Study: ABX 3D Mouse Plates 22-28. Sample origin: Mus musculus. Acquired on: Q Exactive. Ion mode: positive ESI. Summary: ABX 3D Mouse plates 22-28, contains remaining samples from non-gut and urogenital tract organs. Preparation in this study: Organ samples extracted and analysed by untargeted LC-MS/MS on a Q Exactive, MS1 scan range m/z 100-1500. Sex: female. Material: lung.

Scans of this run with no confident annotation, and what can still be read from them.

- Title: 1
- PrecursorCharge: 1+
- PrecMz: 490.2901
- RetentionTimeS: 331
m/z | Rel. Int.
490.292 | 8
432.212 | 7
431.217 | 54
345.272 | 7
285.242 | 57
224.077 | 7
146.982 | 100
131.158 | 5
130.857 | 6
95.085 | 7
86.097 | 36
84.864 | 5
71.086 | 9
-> Neutral losses: C3H9N to 431.217. Tentatively the lipid LPC 14:0 (C22H46NO7P, [M+Na]+). Confidence 0.66.

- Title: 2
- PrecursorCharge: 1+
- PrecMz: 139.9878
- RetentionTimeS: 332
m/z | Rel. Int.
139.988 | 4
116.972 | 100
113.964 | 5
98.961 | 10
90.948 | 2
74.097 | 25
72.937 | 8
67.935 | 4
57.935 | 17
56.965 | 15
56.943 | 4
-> Reads as inorganic or metal-containing ion. Confidence 0.80.

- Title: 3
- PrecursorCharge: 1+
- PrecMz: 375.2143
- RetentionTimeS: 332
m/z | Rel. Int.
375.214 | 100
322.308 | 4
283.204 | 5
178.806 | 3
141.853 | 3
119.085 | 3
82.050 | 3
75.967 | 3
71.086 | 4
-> Ion formula probably C20H32NaO5+.

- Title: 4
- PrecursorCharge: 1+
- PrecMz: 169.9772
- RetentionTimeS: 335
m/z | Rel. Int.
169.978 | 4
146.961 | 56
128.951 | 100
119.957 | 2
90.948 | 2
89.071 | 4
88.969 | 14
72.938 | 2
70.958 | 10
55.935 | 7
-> Reads as inorganic or metal-containing ion. Confidence 0.80.

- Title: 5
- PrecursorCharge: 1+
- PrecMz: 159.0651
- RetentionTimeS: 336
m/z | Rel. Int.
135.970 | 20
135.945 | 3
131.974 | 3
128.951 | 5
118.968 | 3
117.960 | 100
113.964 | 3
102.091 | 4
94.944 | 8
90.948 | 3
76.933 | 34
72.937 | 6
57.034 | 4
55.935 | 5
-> Reads as inorganic or metal-containing ion. Confidence 0.80.

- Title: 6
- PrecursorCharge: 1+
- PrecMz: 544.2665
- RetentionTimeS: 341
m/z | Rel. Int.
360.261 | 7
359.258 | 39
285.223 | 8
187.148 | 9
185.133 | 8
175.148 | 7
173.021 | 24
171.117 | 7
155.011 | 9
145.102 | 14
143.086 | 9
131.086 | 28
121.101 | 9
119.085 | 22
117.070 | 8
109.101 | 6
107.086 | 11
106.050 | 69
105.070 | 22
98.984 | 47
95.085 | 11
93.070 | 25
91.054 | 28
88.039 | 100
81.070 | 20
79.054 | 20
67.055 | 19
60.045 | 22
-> Probably LPS 20:5, C26H42NO9P, as [M+H]+. Confidence 0.71.

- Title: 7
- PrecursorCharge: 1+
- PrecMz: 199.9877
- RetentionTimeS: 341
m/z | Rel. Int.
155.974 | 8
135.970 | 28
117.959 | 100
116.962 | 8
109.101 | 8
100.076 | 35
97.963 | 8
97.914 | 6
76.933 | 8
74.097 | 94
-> Reads as inorganic or metal-containing ion. Confidence 0.80.

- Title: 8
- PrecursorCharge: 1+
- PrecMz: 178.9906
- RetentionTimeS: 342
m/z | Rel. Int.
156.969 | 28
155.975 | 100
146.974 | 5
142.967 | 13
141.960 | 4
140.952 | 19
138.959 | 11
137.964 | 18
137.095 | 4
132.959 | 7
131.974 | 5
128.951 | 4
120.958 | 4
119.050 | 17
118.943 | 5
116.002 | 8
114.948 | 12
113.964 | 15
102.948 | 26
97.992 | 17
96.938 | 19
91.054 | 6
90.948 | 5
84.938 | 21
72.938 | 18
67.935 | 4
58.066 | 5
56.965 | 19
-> Reads as inorganic or metal-containing ion. Confidence 0.80.

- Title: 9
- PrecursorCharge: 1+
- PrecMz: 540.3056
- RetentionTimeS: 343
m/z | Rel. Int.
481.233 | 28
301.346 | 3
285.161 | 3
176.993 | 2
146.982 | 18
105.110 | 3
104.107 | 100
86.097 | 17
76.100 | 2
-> Neutral losses: C3H9N to 481.233. Ion C26H48NNaO7P+, likely [M+Na]+ of C26H48NO7P; structure open. Likely class: Glycerophospholipids. Confidence 0.97.

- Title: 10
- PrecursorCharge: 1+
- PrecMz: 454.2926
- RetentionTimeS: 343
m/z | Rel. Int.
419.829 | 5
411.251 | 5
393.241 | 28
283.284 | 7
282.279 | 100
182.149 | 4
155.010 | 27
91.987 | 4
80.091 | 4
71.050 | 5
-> Probably LPE 16:0, C21H44NO7P, as [M+H]+. Confidence 0.80.

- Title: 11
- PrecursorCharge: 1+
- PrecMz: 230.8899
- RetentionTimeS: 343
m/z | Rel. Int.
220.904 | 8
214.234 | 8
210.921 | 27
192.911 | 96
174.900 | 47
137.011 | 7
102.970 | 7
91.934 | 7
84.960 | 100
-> Reads as inorganic or metal-containing ion. Confidence 0.80.

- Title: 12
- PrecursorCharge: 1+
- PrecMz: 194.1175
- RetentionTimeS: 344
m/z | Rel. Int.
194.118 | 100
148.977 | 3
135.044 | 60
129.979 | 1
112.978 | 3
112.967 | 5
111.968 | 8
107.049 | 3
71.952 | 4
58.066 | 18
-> Neutral losses: C3H9N to 135.044. [M]+ of C11H16NO2; best candidate, uncertain: (4-carboxyphenyl)methyl-trimethylazanium, C[N+](C)(C)Cc1ccc(C(=O)O)cc1. Confidence 0.52.
Chance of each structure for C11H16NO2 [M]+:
  (4-carboxyphenyl)methyl-trimethylazanium, C[N+](C)(C)Cc1ccc(C(=O)O)cc1, p=0.52
  not listed, p=0.48

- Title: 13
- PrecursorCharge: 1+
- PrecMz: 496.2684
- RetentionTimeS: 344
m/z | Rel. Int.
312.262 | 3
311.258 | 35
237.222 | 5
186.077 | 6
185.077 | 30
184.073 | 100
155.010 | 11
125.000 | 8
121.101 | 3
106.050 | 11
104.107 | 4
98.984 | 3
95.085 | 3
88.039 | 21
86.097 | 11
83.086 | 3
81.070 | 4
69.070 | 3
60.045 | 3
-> Tentatively the lipid LPS 16:1 (C22H42NO9P, [M+H]+). Confidence 0.56.

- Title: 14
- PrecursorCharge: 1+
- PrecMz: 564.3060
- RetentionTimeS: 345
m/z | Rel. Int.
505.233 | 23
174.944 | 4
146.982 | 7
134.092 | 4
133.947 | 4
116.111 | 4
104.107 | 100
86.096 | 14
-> Neutral losses: C3H9N to 505.233. Tentatively the lipid LPC 20:5 (C28H48NO7P, [M+Na]+). Confidence 0.50.

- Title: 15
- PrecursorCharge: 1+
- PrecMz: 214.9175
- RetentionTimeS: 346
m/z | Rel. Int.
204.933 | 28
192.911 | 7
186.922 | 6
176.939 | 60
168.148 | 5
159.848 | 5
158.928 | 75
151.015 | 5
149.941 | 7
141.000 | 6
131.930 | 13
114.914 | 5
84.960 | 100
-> Reads as inorganic or metal-containing ion. Confidence 0.80.

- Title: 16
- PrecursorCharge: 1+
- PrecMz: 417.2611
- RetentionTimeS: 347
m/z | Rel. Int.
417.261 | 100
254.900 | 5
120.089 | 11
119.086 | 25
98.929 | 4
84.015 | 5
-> Ion formula probably C23H38NaO5+. This scan alone may not settle the call. Confidence 0.81.

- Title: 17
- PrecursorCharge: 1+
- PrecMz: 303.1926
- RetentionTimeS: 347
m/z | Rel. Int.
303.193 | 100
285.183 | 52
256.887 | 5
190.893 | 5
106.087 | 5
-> Neutral losses: H2O to 285.183. Ion formula probably C17H28NaO3+. Confidence 0.73.

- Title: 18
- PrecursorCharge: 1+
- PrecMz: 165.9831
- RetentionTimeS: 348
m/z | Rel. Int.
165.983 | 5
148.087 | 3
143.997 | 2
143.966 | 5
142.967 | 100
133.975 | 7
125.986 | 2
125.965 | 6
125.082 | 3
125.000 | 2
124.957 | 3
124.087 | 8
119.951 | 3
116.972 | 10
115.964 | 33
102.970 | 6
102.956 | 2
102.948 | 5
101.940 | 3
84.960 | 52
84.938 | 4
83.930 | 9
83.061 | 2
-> Reads as inorganic or metal-containing ion. Confidence 0.80.

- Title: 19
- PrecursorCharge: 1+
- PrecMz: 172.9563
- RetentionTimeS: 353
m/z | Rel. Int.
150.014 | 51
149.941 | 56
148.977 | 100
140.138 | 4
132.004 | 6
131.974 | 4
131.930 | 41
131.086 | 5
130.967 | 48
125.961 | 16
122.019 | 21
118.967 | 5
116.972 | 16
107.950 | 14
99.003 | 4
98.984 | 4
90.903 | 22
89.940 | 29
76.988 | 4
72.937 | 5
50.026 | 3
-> Reads as inorganic or metal-containing ion. Confidence 0.80.
